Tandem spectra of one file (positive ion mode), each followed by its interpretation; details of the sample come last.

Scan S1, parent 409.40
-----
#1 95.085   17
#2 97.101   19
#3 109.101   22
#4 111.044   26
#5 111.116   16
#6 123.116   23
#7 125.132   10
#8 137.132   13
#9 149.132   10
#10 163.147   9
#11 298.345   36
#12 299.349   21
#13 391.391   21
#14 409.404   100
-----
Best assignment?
Small ions: 163.147 C12H19+, 149.132 C11H17+, 137.132 C10H17+, 125.132 C9H17+, 123.116 C9H15+, 111.116 C8H15+, 111.044 C6H7O2+, 109.101 C8H13+, 97.101 C7H13+, 95.085 C7H11+. Elutes at 49.3 min.

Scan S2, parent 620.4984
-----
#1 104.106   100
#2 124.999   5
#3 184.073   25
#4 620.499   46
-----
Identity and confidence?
Small ions: 104.106 C5H14NO+. Elutes at 49.5 min.

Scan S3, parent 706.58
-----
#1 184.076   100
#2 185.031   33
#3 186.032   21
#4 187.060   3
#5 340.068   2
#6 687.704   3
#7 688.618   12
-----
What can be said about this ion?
No annotation. Elutes at 49.9 min.

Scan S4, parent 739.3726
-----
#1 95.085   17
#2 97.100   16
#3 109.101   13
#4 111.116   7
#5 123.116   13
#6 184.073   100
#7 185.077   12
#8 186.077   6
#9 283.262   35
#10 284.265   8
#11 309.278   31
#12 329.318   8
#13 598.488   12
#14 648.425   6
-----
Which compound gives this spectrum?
Small ions: 123.116 C9H15+, 111.116 C8H15+, 109.101 C8H13+, 97.100 C7H13+, 95.085 C7H11+. Elutes at 51.9 min.

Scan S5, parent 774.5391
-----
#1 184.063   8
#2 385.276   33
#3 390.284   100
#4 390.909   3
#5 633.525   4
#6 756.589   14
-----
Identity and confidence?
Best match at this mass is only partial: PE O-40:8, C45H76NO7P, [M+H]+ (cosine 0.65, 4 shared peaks). Elutes at 55.5 min.

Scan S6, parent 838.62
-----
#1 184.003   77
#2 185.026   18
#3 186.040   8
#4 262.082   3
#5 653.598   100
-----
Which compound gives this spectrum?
Tentatively the lipid PC 40:5 (C48H86NO8P, [M+H]+). The selected precursor is its M+2 isotope peak. Confidence 0.51. Elutes at 56.0 min.

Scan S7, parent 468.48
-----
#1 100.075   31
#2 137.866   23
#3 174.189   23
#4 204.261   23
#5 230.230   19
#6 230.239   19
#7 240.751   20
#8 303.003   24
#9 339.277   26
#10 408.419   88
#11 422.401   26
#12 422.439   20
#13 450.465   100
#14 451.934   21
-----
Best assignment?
Small ions: 100.075 C5H10NO+. Elutes at 56.2 min.

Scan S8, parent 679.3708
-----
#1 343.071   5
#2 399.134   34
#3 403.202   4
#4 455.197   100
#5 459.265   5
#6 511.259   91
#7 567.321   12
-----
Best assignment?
Not annotated. Elutes at 56.5 min.

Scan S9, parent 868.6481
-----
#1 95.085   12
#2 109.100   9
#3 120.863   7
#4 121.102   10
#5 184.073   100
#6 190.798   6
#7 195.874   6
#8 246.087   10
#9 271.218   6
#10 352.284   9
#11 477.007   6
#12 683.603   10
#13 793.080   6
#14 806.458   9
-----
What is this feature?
Small ions: 109.100 C8H13+, 95.085 C7H11+. Elutes at 56.8 min.

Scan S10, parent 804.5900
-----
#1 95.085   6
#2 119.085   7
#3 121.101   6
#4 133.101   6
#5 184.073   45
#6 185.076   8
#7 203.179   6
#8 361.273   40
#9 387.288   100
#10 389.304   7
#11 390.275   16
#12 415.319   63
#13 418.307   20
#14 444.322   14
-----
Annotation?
Small ions: 133.101 C10H13+, 121.101 C9H13+, 119.085 C9H11+, 95.085 C7H11+. Elutes at 59.3 min.

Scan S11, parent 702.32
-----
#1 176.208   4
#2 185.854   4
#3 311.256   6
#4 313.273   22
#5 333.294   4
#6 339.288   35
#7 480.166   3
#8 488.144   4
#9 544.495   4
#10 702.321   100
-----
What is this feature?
Not annotated. Elutes at 59.8 min.

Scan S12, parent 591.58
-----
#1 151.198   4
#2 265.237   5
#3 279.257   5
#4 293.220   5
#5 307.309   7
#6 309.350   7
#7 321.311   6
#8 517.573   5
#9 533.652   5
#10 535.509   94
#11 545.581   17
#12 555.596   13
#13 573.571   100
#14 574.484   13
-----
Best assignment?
No annotation. Elutes at 62.4 min.

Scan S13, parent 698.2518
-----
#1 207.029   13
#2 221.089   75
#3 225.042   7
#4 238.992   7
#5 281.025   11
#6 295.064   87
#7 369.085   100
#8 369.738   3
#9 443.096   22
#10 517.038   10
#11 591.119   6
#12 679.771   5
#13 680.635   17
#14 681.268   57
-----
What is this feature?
Likely siloxane background ion. A better scan would help confirm this. Confidence 0.93. Elutes at 64.5 min.

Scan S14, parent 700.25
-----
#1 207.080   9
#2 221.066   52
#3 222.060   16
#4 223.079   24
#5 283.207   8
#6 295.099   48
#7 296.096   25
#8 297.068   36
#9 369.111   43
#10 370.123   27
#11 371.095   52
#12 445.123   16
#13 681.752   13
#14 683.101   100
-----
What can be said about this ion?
Likely siloxane background ion. A better scan would help confirm this. Confidence 0.93. Elutes at 64.5 min.

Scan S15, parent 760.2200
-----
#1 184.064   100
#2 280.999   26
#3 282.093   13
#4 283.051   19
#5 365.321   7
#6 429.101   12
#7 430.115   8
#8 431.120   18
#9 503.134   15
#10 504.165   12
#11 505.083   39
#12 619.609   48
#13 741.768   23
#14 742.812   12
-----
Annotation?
Likely siloxane background ion. A better scan would help confirm this. Confidence 0.93. Elutes at 64.7 min.

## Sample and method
Organism or sample type: Homo sapiens
MS platform: LTQ Orbitrap Velos
Extract: MPLEx chloroform phase (lipids)
Time: 12 h
Treatment: mock infection
Method: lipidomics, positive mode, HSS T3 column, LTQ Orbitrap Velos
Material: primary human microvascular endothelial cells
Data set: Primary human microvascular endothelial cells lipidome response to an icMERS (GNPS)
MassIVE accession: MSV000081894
